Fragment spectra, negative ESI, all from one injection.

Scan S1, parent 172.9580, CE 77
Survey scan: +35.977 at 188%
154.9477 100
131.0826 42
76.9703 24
Ion formula C2H5O5S2-; adduct and structure open. A better scan would help confirm this. (p = 0.92). Retention 14.6 min.
Peak assignments: 154.9477 C2H3O4S2- loss of H2O | 76.9703 CHO2S- loss of CH4O3S

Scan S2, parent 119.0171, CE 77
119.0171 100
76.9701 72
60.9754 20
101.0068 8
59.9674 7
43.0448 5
Best ion formula, uncertain: C4H7O2S-. Class: Sulfonyls. (p = 0.51). Retention 14.6 min.
Peak assignments: 119.0171 precursor | 101.0068 C4H5OS- loss of H2O | 76.9701 CHO2S- loss of C3H6 | 60.9754 CHOS- loss of C3H6O

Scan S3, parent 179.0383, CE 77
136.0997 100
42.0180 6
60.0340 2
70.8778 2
Best ion formula, uncertain: C6H11O4S-. Another ion of the same compound would help confirm this. Some main peaks are unassigned, so the spectrum may be mixed. The spectrum may be mixed. Retention 14.6 min.

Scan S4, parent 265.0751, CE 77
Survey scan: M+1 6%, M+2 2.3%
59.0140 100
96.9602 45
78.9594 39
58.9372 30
Ion formula C10H17O6S-; adduct and structure open. A better scan would help confirm this. (p = 0.90). Retention 14.6 min.
Peak assignments: 96.9602 HO4S- loss of C10H16O2 | 59.0140 C2H3O2-

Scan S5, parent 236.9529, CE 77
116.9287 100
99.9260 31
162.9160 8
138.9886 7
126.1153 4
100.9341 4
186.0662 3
Likely inorganic or metal-containing ion. A better scan would help confirm this. (p = 0.78). Retention 14.6 min.

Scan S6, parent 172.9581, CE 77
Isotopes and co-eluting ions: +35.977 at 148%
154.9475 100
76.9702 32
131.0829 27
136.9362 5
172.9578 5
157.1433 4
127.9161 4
Ion formula C2H5O5S2-; adduct and structure open. A better scan would help confirm this. (p = 0.92). Retention 14.6 min.
Peak assignments: 172.9578 precursor | 154.9475 C2H3O4S2- loss of H2O | 76.9702 CHO2S- loss of CH4O3S

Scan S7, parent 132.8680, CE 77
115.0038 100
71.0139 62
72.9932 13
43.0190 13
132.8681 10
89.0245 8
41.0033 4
No confident match or formula. The spectrum may be mixed. Retention 14.6 min.

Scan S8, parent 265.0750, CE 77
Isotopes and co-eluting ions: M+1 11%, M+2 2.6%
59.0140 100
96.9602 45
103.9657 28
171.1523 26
Best ion formula, uncertain: C10H17O6S-. (p = 0.71). Retention 14.6 min.
Peak assignments: 96.9602 HO4S- loss of C10H16O2 | 59.0140 C2H3O2-

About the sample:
Sample origin: Escherichia coli
Instrument: Thermo Orbitrap Exploris 240
Time: 2 h
Material: bacterial cell pellet
Strain: clinical isolate
Treatment: untreated growth control
This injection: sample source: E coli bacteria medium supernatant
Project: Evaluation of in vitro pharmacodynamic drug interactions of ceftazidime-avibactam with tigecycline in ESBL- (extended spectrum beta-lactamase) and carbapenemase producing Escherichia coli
